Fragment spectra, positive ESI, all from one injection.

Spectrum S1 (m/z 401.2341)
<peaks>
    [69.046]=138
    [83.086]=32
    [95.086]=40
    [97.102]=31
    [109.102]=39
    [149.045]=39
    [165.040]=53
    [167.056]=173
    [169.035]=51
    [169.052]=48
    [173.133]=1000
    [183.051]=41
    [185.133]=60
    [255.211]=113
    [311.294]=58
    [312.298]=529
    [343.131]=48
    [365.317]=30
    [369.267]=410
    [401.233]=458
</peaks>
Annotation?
By mass alone: 173.133 C13H17+, 69.046 C3H5N2+. No confident formula. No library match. Observed at 1055 s.

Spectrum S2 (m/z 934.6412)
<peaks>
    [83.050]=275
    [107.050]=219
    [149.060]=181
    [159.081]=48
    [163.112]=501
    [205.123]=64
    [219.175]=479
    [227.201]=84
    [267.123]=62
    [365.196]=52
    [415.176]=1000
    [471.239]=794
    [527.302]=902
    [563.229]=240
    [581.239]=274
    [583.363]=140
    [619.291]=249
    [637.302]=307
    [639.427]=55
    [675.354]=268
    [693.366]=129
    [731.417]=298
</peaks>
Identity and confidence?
Likely CC(C)(C)c1cc(CCC(=O)OCC(CO)(COC(=O)CCc2cc(C(C)(C)C)c(O)c(C(C)(C)C)c2)COC(=O)CCc2cc(C(C)(C)C)c(O)c(C(C)(C)C)c2)cc(C(C)(C)C)c1O (C56H84O10, [M+NH4]+). Observed at 1067 s.
Peak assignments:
- 83.050 C5H7O+
- 107.050 C7H7O+ hydroxybenzyl
- 149.060 C9H9O2+
- 159.081 C11H11O+
- 163.112 C11H15O+
- 205.123 C13H17O2+
- 219.175 C15H23O+
- 227.201 C14H27O2+
- 267.123 C14H19O5+
- 415.176 C23H27O7+
- 471.239 C27H35O7+
- 527.302 C31H43O7+
- 581.239 C32H37O10+
- 583.363 C35H51O7+
- 637.302 C36H45O10+
- 639.427 C39H59O7+
- 693.366 C40H53O10+
Possible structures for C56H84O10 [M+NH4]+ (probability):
- 0.75 CC(C)(C)c1cc(CCC(=O)OCC(CO)(COC(=O)CCc2cc(C(C)(C)C)c(O)c(C(C)(C)C)c2)COC(=O)CCc2cc(C(C)(C)C)c(O)c(C(C)(C)C)c2)cc(C(C)(C)C)c1O
- 0.25 other

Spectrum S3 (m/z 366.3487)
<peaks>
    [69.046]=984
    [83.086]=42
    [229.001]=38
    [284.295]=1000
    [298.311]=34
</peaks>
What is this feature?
Ranked ion formulas (unconfirmed): C22H44N3O+, score 0.87. If right, neutral C22H43N3O, [M+H]+. Under C22H44N3O+: assigned ions: 284.295 C18H38NO+, 83.086 C6H11+, 69.046 C3H5N2+. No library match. Observed at 1064 s.

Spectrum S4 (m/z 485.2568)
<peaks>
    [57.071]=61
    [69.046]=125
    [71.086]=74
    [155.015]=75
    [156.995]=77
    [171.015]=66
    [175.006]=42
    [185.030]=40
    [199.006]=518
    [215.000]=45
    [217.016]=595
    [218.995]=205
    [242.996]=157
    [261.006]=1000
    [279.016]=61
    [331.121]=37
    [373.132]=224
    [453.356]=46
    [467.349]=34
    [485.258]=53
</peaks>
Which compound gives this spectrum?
By mass alone: 71.086 C5H11+, 69.046 C3H5N2+. No confident formula. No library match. Observed at 1068 s.

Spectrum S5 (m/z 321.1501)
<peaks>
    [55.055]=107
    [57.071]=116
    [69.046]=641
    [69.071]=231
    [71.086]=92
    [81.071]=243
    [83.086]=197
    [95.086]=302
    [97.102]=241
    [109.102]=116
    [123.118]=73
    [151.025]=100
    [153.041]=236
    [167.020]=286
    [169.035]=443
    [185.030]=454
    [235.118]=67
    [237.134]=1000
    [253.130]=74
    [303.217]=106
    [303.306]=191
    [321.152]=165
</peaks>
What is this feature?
By mass alone: 123.118 C9H15+, 109.102 C8H13+, 97.102 C7H13+, 95.086 C7H11+, 83.086 C6H11+, 81.071 C6H9+, 71.086 C5H11+, 69.046 C3H5N2+. No confident formula. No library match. Observed at 1059 s.

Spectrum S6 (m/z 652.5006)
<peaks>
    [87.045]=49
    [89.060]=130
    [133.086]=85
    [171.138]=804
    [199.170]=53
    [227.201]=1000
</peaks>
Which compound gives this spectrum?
Tentatively CCCCCCCCCCCC(=O)OCCOCCOCCOCCOCCOCCOCCOC(=O)CCCCCCC or a related isomer (C34H66O10, [M+NH4]+). Likely class: Fatty Acyls. Observed at 1061 s.
Peak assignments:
- 87.045 C4H7O2+
- 171.138 C10H19O2+
- 199.170 C12H23O2+
- 227.201 C14H27O2+
Possible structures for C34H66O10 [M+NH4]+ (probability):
- 0.52 CCCCCCCCCCCC(=O)OCCOCCOCCOCCOCCOCCOCCOC(=O)CCCCCCC
- 0.21 CCCCCCCCCCCC(=O)OCCOCCOCCOCCOCCOCCOCCOC(=O)C(CC)CCCC
- 0.27 other

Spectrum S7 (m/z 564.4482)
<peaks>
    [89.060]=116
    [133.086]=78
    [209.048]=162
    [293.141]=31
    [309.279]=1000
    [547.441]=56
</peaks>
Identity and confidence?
[M+NH4]+ of C30H58O8; probably CCCCCCCCC=CCCCCCCCC(=O)OCCOCCOCCOCCOCCOCCO or a near isomer. Likely class: Fatty Acyls. Observed at 1054 s.
Peak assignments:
- 309.279 C20H37O2+
Possible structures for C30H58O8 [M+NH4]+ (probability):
- 0.71 CCCCCCCCC=CCCCCCCCC(=O)OCCOCCOCCOCCOCCOCCO
- 0.29 other

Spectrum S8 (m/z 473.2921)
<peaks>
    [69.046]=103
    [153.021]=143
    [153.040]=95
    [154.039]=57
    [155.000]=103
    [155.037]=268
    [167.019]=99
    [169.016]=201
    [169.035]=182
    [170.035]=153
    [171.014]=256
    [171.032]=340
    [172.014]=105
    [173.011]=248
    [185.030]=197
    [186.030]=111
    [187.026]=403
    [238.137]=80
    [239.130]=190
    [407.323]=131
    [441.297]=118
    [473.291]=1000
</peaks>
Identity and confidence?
By mass alone: 69.046 C3H5N2+. No confident formula. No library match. Observed at 1062 s.

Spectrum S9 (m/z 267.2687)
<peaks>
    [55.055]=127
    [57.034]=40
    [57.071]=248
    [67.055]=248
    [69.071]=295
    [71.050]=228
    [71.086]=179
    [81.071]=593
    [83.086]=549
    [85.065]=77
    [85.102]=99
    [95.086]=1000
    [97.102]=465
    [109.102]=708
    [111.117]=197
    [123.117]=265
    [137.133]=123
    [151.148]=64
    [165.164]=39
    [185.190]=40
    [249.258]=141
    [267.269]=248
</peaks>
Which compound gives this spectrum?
Composition C18H35O+; not identified further. Likely class: Fatty Acyls. Observed at 1053 s.
Peak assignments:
- 55.055 C4H7+
- 57.034 C3H5O+
- 57.071 C4H9+
- 67.055 C5H7+
- 69.071 C5H9+
- 71.050 C4H7O+
- 71.086 C5H11+
- 81.071 C6H9+
- 83.086 C6H11+
- 85.065 C5H9O+
- 85.102 C6H13+
- 95.086 C7H11+
- 97.102 C7H13+
- 109.102 C8H13+
- 111.117 C8H15+
- 123.117 C9H15+
- 137.133 C10H17+
- 151.148 C11H19+
- 249.258 C18H33+
- 267.269 C18H35O+ (precursor)

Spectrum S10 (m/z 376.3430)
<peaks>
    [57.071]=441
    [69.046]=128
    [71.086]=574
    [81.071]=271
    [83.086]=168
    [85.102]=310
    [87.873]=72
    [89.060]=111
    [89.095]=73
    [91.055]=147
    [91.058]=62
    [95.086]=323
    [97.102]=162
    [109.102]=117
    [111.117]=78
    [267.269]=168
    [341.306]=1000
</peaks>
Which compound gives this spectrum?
Probably MG 18:0, C21H42O4, as [M+NH4]+. Observed at 1057 s.
Peak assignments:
- 57.071 C4H9+
- 71.086 C5H11+
- 81.071 C6H9+
- 83.086 C6H11+
- 85.102 C6H13+
- 91.055 C7H7+
- 95.086 C7H11+
- 97.102 C7H13+
- 109.102 C8H13+
- 111.117 C8H15+
- 267.269 C18H35O+
- 341.306 C21H41O3+

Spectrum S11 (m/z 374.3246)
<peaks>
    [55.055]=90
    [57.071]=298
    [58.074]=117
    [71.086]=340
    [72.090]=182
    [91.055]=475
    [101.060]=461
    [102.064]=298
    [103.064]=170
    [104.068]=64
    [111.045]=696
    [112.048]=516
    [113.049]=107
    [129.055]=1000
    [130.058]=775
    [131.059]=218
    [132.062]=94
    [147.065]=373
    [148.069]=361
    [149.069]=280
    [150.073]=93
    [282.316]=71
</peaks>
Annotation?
By mass alone: 129.055 C6H9O3+, 111.045 C6H7O2+, 101.060 C5H9O2+, 91.055 C7H7+, 71.086 C5H11+, 57.071 C4H9+, 55.055 C4H7+. No confident formula. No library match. Observed at 1066 s.

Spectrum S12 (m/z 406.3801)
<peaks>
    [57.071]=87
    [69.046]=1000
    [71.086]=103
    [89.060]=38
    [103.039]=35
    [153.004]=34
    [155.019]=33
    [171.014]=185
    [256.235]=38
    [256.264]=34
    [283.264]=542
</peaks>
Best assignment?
Ion formula probably C25H48N3O+. Observed at 1056 s.
Peak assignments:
- 57.071 C4H9+
- 69.046 C3H5N2+
- 71.086 C5H11+

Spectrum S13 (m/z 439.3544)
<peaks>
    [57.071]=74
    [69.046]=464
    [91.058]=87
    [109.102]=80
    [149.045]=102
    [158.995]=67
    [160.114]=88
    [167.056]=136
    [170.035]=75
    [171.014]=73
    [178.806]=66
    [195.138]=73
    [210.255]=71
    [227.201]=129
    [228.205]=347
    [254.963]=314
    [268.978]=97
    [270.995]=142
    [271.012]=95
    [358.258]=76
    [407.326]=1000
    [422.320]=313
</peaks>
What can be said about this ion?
By mass alone: 109.102 C8H13+, 69.046 C3H5N2+. No confident formula. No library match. Observed at 1063 s.

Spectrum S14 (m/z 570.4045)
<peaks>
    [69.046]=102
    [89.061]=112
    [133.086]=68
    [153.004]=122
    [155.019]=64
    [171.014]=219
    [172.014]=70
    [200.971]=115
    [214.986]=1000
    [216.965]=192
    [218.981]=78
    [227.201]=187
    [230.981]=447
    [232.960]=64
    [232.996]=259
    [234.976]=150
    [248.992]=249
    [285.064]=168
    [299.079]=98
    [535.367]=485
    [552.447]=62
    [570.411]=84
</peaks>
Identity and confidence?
By mass alone: 133.086 C6H13O3+, 89.061 C4H9O2+, 69.046 C3H5N2+. No confident formula. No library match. Observed at 1056 s.

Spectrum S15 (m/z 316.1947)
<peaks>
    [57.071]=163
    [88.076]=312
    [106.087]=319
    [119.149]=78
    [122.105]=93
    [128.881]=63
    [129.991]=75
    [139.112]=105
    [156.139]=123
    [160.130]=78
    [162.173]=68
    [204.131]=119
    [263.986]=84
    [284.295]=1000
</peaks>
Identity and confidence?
By mass alone: 162.173 C6H20N5+, 106.087 C4H12NO2+, 88.076 C4H10NO+. No confident formula. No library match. Observed at 1058 s.

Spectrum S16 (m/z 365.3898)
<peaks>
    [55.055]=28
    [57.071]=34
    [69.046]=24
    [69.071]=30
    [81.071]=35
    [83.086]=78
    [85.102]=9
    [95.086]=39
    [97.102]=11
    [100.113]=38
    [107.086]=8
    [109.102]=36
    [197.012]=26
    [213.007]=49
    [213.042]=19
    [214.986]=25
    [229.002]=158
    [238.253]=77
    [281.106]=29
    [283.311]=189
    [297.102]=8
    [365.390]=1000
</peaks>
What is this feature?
C24H49N2+; most likely C24H48N2 as [M+H]+. No structure assigned. Observed at 1060 s.
Peak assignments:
- 55.055 C4H7+
- 57.071 C4H9+
- 69.046 C3H5N2+
- 69.071 C5H9+
- 81.071 C6H9+
- 83.086 C6H11+
- 85.102 C6H13+
- 95.086 C7H11+
- 97.102 C7H13+
- 100.113 C6H14N+
- 107.086 C8H11+
- 109.102 C8H13+
- 238.253 C16H32N+
- 283.311 C18H39N2+
- 365.390 C24H49N2+ (precursor)

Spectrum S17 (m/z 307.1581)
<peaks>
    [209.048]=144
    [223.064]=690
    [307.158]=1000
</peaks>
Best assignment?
Reads as siloxane background ion. Observed at 1057 s.

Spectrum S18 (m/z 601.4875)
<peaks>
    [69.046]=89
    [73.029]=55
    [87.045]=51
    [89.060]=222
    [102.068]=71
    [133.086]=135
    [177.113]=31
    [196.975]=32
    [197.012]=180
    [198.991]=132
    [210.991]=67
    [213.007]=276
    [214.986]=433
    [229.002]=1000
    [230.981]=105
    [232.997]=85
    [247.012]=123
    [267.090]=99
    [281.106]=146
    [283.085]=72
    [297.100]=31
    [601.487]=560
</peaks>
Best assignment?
By mass alone: 133.086 C6H13O3+, 89.060 C4H9O2+, 87.045 C4H7O2+, 73.029 C3H5O2+, 69.046 C3H5N2+. No confident formula. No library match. Observed at 1056 s.

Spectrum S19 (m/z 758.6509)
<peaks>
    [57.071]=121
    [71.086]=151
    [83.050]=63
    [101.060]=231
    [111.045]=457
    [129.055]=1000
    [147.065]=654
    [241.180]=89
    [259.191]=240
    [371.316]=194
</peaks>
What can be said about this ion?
Likely Di(2-ethylhexyl) adipate, CCCCC(CC)COC(=O)CCCCC(=O)OCC(CC)CCCC (C22H42O4, [2M+NH4]+). Likely class: Fatty Acyls. Another ion of the same compound would help confirm this. Observed at 1065 s.
Peak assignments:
- 57.071 C4H9+
- 71.086 C5H11+
- 83.050 C5H7O+
- 101.060 C5H9O2+
- 111.045 C6H7O2+
- 129.055 C6H9O3+
- 147.065 C6H11O4+
- 241.180 C14H25O3+
- 259.191 C14H27O4+
- 371.316 C22H43O4+

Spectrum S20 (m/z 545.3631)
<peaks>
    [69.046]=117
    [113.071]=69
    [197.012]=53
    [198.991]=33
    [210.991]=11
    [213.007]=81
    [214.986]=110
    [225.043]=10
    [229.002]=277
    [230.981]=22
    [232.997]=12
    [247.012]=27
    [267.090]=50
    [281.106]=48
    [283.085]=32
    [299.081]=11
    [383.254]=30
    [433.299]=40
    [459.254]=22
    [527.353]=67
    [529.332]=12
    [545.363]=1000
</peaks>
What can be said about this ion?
Precursor loses H2O to 527.353. By mass alone: 113.071 C5H9N2O+, 69.046 C3H5N2+. No confident formula. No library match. Observed at 1054 s.

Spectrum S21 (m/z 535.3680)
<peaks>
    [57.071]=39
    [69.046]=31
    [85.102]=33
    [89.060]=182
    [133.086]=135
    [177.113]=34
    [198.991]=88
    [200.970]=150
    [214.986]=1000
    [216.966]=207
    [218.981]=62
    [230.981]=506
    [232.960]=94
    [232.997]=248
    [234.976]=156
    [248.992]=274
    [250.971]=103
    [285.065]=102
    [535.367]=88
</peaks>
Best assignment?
By mass alone: 133.086 C6H13O3+, 89.060 C4H9O2+. No confident formula. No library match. Observed at 1060 s.

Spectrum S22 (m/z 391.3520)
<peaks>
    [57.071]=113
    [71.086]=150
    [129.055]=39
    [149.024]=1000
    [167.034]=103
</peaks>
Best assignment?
By mass alone: 71.086 C5H11+, 57.071 C4H9+. No confident formula. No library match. Observed at 1069 s.

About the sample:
Acquired on: Q Exactive
Study design: Soil bacterial isolates from a citizen-science antibiotic discovery project were grown and extracted for LC-MS/MS. The dataset was used to mine non-ribosomal peptides by matching spectra to genomes. Runs are one per strain plus blanks or controls, with no treatment groups.
This injection: run type: blank
Study: Tiny Earth JGI strains Batch 1
